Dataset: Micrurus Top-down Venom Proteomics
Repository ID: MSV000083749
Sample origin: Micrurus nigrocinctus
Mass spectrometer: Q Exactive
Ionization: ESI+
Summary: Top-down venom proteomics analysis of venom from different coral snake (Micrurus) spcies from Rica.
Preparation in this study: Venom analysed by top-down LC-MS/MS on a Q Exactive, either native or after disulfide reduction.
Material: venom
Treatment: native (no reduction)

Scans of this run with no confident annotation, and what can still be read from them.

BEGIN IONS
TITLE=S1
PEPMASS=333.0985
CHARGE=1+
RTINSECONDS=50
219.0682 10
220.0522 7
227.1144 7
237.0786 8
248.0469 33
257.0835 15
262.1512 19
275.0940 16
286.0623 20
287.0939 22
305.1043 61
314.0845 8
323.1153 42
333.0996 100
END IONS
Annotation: Precursor loses CO to 305.1043, CH2O2 to 287.0939. No formula scored well. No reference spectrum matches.

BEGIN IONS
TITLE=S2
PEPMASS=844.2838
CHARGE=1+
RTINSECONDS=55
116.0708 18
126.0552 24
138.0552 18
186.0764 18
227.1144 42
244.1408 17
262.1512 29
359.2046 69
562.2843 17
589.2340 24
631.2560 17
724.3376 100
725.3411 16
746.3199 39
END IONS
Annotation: By mass alone: 138.0552 C7H8NO2+, 126.0552 C6H8NO2+, 116.0708 C5H10NO2+. No formula scored well. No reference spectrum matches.

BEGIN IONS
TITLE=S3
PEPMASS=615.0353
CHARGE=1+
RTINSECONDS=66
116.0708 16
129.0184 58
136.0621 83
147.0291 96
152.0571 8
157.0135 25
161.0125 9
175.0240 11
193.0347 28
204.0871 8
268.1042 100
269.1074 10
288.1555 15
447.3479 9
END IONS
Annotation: By mass alone: 157.0135 C6H5O5+, 147.0291 C5H7O5+, 136.0621 C5H6N5+, 129.0184 C5H5O4+, 116.0708 C5H10NO2+. Often a marker: 136.0621 (protonated adenine); isomers are possible. No formula scored well. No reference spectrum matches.
